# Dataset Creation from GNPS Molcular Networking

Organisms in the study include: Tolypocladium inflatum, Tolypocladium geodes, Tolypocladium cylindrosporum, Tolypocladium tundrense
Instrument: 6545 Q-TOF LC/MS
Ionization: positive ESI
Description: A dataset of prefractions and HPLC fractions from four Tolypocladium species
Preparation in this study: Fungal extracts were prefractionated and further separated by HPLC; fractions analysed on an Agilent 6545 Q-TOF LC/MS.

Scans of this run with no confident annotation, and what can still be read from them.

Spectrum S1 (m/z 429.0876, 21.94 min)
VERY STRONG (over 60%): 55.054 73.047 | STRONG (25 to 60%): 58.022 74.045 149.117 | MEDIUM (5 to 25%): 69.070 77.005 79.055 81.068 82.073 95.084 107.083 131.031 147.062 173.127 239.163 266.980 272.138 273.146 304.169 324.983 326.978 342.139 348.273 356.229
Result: Likely siloxane background ion. A better scan would help confirm this. (p = 0.93)

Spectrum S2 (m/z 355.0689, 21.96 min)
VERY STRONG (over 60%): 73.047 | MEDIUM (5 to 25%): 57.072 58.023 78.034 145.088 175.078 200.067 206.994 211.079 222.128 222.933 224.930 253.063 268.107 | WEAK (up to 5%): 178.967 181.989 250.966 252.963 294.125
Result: Likely siloxane background ion. A better scan would help confirm this. (p = 0.93)

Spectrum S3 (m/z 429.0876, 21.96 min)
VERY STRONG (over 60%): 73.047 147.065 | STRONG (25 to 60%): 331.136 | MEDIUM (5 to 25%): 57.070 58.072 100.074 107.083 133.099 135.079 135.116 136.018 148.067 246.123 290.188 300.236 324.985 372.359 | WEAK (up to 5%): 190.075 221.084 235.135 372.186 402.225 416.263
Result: Likely siloxane background ion. A better scan would help confirm this. (p = 0.93)

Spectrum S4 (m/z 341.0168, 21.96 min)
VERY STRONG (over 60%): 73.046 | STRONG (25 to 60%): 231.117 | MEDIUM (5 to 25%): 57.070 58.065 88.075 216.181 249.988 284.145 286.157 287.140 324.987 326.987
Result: By mass alone: 88.075 C4H10NO+, 58.065 C3H8N+, 57.070 C4H9+. Formula: undetermined. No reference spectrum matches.

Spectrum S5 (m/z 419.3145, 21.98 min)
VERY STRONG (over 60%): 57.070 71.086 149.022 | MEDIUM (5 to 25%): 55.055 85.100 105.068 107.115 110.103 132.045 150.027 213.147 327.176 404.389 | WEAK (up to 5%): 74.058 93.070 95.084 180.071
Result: C26H43O4+; most likely C26H42O4 as [M+H]+. No structure assigned. Likely class: Benzene and substituted derivatives. A better scan would help confirm this. (p = 0.83).
Assigned peaks: m/z 55.055 C4H7+ | m/z 57.070 C4H9+ | m/z 71.086 C5H11+ | m/z 149.022 C8H5O3+

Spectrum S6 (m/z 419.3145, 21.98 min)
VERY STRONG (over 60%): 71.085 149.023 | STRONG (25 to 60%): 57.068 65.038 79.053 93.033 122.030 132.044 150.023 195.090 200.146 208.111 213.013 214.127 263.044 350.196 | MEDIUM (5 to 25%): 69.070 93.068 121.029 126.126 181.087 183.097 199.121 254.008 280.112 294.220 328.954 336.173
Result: C26H43O4+; most likely C26H42O4 as [M+H]+. No structure assigned. Some main peaks are unassigned, so the spectrum may be mixed.

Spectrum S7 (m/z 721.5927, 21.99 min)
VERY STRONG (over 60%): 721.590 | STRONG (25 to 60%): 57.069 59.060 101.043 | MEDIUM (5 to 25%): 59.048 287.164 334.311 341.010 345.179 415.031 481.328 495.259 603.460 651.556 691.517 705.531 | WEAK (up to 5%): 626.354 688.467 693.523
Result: By mass alone: 59.060 C2H7N2+, 57.069 C4H9+. Formula: undetermined. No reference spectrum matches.

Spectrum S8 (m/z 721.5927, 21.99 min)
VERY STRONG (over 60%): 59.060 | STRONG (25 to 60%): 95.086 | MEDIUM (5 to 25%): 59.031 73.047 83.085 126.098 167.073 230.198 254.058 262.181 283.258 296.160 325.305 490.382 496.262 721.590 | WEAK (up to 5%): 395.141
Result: By mass alone: 95.086 C7H11+, 83.085 C6H11+, 59.060 C2H7N2+. Formula: undetermined. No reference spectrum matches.

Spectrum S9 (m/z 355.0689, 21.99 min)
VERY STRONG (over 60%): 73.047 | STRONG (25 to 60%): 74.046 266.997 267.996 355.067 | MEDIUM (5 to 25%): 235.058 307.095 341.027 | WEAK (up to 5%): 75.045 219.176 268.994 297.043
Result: Likely siloxane background ion. (p = 0.95)

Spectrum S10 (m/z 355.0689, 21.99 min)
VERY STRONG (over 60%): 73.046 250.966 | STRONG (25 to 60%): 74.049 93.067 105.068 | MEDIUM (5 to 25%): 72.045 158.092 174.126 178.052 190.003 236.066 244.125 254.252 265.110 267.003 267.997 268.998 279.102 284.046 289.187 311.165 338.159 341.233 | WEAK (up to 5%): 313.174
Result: Likely siloxane background ion. A better scan would help confirm this. (p = 0.93)

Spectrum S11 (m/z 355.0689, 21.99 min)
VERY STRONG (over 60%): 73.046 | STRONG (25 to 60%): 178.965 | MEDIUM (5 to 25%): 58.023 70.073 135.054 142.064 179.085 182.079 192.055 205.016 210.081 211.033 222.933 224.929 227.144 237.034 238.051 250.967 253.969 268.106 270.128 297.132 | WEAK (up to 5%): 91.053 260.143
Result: Likely siloxane background ion. A better scan would help confirm this. (p = 0.93)

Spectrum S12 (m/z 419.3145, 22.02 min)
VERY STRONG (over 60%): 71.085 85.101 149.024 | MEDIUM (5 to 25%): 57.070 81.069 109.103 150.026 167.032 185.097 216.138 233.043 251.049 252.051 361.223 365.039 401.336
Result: C26H43O4+; most likely C26H42O4 as [M+H]+. No structure assigned. A better scan would help confirm this. (p = 0.85).
Possible structures for C26H42O4 [M+H]+ (probability): Diisononyl phthalate, CC(C)CCCCCCOC(=O)c1ccccc1C(=O)OCCCCCCC(C)C, p=0.16 | Octyl decyl phthalate, CCCCCCCCCCOC(=O)c1ccccc1C(=O)OCCCCCCCC, p=0.03 | CC(C)CCCCCCCOC(=O)c1ccccc1C(=O)OCCCCCC(C)C, p=0.03 | none of these, p=0.78
Assigned peaks: m/z 57.070 C4H9+ | m/z 71.085 C5H11+ | m/z 81.069 C6H9+ | m/z 85.101 C6H13+ | m/z 149.024 C8H5O3+

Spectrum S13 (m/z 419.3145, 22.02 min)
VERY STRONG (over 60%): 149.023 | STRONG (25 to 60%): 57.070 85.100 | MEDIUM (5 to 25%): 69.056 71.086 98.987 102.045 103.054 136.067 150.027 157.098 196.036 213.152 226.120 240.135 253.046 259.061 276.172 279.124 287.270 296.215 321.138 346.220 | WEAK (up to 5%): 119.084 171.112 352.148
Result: Tentative composition C26H43O4+.

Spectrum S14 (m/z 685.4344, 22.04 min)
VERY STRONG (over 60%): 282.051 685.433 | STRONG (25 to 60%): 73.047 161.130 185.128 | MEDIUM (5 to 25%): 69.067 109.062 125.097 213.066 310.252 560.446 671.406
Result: The ion is C42H63NaO4P+. This ion alone may not settle the call. Some main peaks are unassigned, so the spectrum may be mixed.

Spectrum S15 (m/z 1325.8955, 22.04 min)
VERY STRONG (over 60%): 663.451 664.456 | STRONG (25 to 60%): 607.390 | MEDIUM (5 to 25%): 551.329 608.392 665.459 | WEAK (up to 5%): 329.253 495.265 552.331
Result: The ion is C84H127O8P2+. This ion alone may not settle the call. Some main peaks are unassigned, so the spectrum may be mixed.

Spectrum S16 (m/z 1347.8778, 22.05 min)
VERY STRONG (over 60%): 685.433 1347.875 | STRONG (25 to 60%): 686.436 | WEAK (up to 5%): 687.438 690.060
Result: The ion is C84H126NaO8P2+. This ion alone may not settle the call. Some main peaks are unassigned, so the spectrum may be mixed.

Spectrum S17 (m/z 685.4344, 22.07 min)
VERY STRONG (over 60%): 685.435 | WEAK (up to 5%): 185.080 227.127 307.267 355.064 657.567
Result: The ion is C42H63NaO4P+. This ion alone may not settle the call.

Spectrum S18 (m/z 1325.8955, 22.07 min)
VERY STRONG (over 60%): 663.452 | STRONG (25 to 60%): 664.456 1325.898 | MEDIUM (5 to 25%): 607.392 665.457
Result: The ion is C84H127O8P2+. This ion alone may not settle the call. Some main peaks are unassigned, so the spectrum may be mixed.

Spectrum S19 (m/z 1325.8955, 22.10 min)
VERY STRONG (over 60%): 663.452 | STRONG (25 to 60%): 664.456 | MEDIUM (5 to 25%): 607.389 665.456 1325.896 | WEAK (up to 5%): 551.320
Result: The ion is C84H127O8P2+. This ion alone may not settle the call. Some main peaks are unassigned, so the spectrum may be mixed.
